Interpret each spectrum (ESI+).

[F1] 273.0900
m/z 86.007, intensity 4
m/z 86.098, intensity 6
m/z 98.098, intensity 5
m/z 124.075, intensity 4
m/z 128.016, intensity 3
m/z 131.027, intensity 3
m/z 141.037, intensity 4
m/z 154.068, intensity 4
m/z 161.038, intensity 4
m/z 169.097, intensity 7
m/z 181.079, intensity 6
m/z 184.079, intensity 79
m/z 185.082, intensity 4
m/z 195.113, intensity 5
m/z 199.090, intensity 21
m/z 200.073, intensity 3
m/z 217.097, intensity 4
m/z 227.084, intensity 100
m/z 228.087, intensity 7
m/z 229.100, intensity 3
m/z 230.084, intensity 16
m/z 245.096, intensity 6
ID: C11H17N2O4S+; most likely C11H16N2O4S as [M+H]+. No structure assigned. Class: Carboxylic acids and derivatives. Confidence 0.75. RT = 3.3 min.
Peaks:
  124.075: C7H10NO+
  141.037: C7H9OS+
  169.097: C8H13N2O2+
  181.079: C9H13N2S+ loss of C2H4O4
  184.079: C9H14NOS+ loss of C2H3NO3
  195.113: C10H15N2O2+ loss of CH2O2S
  199.090: C9H15N2OS+ loss of C2H2O3
  227.084: C10H15N2O2S+ loss of CH2O2
  230.084: C10H16NO3S+ loss of HNCO
  245.096: C10H17N2O3S+ loss of CO

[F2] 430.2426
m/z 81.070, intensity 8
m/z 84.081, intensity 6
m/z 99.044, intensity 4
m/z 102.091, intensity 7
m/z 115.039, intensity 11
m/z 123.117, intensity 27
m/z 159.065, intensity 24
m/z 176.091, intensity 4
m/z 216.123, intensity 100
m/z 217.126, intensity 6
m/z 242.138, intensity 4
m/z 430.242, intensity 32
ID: [M+H]+ of C21H35NO8, probably COC(=O)CCC(=O)OCCN1C(C)(C)CC(OC(=O)CCC(=O)OC)CC1(C)C. Class: Carboxylic acids and derivatives. Confidence 0.78. RT = 3.3 min.
Peaks:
  81.070: C6H9+
  84.081: C5H10N+ tetrahydropyridinium (piperidine type)
  99.044: C5H7O2+
  102.091: C5H12NO+
  115.039: C5H7O3+
  123.117: C9H15+
  159.065: C7H11O4+
  176.091: C7H14NO4+
  216.123: C10H18NO4+
  242.138: C12H20NO4+
  430.242: C21H36NO8+ precursor
Chance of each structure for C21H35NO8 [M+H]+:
  COC(=O)CCC(=O)OCCN1C(C)(C)CC(OC(=O)CCC(=O)OC)CC1(C)C, p=0.78
  none of these, p=0.22

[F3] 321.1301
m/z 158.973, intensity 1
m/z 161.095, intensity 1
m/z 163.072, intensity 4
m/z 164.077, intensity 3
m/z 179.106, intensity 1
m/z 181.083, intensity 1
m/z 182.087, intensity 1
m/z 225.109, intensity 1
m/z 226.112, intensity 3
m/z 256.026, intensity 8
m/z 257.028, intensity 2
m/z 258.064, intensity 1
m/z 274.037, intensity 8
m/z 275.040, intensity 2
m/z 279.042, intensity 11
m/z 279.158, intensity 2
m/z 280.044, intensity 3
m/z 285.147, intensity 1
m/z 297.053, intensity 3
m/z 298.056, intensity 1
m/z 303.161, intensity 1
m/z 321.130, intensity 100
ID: Unassigned. RT = 3.3 min

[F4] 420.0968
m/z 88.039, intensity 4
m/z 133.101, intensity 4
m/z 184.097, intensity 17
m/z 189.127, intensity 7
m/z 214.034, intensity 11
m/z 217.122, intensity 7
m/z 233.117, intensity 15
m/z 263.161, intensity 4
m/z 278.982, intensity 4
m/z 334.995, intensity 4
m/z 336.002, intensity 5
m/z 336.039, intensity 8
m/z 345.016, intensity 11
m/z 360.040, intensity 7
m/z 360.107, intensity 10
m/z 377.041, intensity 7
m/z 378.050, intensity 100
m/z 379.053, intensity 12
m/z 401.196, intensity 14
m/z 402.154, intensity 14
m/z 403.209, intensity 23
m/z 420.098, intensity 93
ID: Likely metal adduct ion. Confidence 0.51. RT = 3.4 min

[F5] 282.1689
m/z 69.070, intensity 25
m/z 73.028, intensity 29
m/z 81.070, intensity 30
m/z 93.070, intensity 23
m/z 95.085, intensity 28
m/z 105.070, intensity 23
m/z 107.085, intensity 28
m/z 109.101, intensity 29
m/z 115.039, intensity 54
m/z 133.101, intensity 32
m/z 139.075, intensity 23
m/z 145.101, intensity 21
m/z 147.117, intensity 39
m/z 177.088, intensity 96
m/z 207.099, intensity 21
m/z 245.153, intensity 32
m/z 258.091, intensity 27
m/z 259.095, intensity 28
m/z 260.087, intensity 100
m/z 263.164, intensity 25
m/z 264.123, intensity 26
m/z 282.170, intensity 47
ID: Tentative composition C15H24NO4+. Confidence 0.87. RT = 3.4 min.
Peaks:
  69.070: C5H9+
  73.028: C3H5O2+
  81.070: C6H9+
  93.070: C7H9+
  95.085: C7H11+
  105.070: C8H9+
  107.085: C8H11+
  109.101: C8H13+
  115.039: C5H7O3+
  133.101: C10H13+
  139.075: C8H11O2+
  145.101: C11H13+
  147.117: C11H15+
  282.170: C15H24NO4+ precursor

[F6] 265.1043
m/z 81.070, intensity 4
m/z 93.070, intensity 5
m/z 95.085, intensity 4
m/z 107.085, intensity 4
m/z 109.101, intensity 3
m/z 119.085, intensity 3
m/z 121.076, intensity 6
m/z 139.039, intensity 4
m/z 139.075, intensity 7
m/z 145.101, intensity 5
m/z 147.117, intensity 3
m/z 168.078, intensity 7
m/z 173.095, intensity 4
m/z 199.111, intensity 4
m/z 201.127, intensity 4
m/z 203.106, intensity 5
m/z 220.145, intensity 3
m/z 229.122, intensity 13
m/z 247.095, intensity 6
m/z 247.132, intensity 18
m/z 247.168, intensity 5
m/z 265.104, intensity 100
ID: Tentative composition C12H18NaO5+. The call may need more than this one scan. Confidence 0.56. RT = 3.3 min.
Peaks:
  81.070: C6H9+
  93.070: C7H9+
  95.085: C7H11+
  107.085: C8H11+
  109.101: C8H13+
  119.085: C9H11+
  139.039: C7H7O3+
  139.075: C8H11O2+
  145.101: C11H13+
  147.117: C11H15+
  168.078: C9H12O3+•
  173.095: C12H13O+ loss of H5NaO4
  265.104: C12H18NaO5+ precursor

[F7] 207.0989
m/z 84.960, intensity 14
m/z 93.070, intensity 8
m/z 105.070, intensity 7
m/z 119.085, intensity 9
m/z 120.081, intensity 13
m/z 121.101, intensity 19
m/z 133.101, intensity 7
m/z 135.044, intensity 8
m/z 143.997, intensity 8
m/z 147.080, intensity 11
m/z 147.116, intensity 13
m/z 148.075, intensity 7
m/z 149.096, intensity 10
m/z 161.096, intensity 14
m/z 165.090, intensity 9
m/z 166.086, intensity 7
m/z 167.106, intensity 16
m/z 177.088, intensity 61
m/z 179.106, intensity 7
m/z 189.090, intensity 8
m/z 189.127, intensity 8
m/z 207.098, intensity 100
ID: Losses from the precursor: H2O to 189.090, CH2O to 177.088. By mass alone: 121.101 C9H13+, 93.070 C7H9+. Ranked ion formulas (unconfirmed): C10H16NaO3+ 0.08. RT = 3.3 min

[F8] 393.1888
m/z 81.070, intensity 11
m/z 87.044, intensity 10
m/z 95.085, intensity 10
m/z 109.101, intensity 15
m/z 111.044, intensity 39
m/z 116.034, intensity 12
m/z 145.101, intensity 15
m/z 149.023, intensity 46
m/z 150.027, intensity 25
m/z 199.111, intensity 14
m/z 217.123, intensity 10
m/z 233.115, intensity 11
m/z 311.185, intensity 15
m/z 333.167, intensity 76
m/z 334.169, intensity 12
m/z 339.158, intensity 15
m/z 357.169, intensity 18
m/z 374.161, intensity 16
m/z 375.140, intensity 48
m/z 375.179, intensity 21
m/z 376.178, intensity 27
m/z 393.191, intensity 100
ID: Losses from the precursor: H2O to 375.179, 2 H2O to 357.169, 3 H2O to 339.158, C2H4O2 to 333.167. By mass alone: 145.101 C11H13+, 116.034 C4H6NO3+, 111.044 C6H7O2+, 109.101 C8H13+, 95.085 C7H11+, 87.044 C4H7O2+, 81.070 C6H9+. RT = 3.4 min

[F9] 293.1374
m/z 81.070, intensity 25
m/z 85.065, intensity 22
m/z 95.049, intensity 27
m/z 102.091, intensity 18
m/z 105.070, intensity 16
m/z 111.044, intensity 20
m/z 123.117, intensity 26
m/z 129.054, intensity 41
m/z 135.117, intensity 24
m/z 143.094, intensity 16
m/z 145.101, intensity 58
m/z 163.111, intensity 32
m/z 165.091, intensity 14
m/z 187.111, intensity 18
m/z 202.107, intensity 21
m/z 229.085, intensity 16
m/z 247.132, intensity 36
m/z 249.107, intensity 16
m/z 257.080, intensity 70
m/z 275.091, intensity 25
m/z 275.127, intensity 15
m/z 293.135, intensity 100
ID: Losses from the precursor: H2O to 275.127, CH2O2 to 247.132. By mass alone: 163.111 C11H15O+, 145.101 C11H13+, 135.117 C10H15+, 129.054 C6H9O3+, 123.117 C9H15+, 111.044 C6H7O2+, 105.070 C8H9+, 102.091 C5H12NO+, 95.049 C6H7O+, 85.065 C5H9O+, 81.070 C6H9+. RT = 3.3 min

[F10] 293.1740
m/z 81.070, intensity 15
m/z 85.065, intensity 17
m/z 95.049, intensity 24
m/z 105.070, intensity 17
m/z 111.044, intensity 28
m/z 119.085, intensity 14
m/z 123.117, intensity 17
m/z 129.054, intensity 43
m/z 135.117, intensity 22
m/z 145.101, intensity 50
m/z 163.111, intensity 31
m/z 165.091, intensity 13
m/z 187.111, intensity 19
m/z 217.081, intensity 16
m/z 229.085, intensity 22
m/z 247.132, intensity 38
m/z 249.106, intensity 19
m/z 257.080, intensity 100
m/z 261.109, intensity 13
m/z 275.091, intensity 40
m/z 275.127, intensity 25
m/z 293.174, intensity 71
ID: Ion formula C17H25O4+; adduct and structure open. Confidence 0.98. RT = 3.3 min.
Peaks:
  81.070: C6H9+
  85.065: C5H9O+
  95.049: C6H7O+
  105.070: C8H9+
  111.044: C6H7O2+
  119.085: C9H11+
  123.117: C9H15+
  129.054: C6H9O3+
  135.117: C10H15+
  145.101: C11H13+
  163.111: C11H15O+
  165.091: C10H13O2+
  187.111: C13H15O+
  247.132: C15H19O3+ loss of C2H6O
  293.174: C17H25O4+ precursor

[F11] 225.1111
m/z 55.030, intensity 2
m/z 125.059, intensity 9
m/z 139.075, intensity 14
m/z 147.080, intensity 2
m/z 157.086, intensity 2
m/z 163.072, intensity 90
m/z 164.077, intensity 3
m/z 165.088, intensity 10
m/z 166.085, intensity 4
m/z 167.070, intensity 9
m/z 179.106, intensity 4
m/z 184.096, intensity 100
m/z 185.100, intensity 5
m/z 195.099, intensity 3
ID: Ion formula C12H17O4+; adduct and structure open. A better scan would help confirm this. Much of the strong signal is not assigned to this ion. RT = 3.3 min

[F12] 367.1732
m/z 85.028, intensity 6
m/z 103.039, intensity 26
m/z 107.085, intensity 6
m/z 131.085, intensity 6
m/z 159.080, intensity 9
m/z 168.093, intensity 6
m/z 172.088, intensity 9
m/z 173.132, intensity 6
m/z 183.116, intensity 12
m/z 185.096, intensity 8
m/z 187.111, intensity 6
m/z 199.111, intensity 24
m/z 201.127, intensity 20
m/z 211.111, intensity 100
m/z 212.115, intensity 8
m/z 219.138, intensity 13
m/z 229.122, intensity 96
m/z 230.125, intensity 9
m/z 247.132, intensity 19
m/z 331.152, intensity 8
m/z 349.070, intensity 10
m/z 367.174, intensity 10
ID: By mass alone: 173.132 C13H17+, 131.085 C10H11+, 107.085 C8H11+, 103.039 C4H7O3+, 85.028 C4H5O2+. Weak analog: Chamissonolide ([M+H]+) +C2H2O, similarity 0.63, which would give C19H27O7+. RT = 3.3 min

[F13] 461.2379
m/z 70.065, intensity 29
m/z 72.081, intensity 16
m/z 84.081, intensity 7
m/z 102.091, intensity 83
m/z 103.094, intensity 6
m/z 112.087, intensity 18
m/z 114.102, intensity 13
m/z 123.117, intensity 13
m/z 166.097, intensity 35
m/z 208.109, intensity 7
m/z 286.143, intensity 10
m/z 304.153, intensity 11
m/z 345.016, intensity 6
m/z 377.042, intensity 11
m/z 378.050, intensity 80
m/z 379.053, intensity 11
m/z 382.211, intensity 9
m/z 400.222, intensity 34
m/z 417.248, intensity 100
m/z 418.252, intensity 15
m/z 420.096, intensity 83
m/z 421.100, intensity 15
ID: Losses from the precursor: CO2 to 417.248. By mass alone: 166.097 C8H12N3O+, 123.117 C9H15+, 114.102 C5H12N3+, 112.087 C5H10N3+, 102.091 C5H12NO+, 84.081 C5H10N+, 72.081 C4H10N+, 70.065 C4H8N+. Commonly read as 70.065 (proline immonium), though other structures fit. RT = 3.4 min

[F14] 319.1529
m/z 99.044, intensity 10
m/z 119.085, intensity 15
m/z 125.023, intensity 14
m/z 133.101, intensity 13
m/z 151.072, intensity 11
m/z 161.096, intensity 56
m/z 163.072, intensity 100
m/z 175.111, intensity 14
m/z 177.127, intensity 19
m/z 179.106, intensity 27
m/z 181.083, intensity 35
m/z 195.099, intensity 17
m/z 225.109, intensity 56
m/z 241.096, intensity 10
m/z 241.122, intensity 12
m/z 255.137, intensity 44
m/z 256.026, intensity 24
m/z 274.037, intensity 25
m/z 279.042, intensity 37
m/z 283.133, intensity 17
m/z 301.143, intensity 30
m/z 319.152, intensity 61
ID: Tentative composition C18H23O5+. A better scan would help confirm this. RT = 3.4 min

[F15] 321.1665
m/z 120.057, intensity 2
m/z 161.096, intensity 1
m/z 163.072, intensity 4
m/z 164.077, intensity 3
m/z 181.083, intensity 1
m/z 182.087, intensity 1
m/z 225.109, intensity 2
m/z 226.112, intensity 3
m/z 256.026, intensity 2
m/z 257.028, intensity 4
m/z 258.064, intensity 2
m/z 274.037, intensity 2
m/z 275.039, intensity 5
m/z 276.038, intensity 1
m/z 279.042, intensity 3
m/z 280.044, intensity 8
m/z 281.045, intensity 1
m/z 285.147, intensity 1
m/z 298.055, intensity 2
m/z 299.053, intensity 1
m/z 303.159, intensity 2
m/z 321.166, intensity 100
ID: Tentative composition C16H26NaO5+. Another ion of the same compound would help confirm this. RT = 3.3 min

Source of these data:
Organism: Alternaria
MS platform: Q Exactive
This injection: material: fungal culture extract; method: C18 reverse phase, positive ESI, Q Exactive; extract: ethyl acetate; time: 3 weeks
Project: Chemical and Genetic Fungal Diversity
Accession: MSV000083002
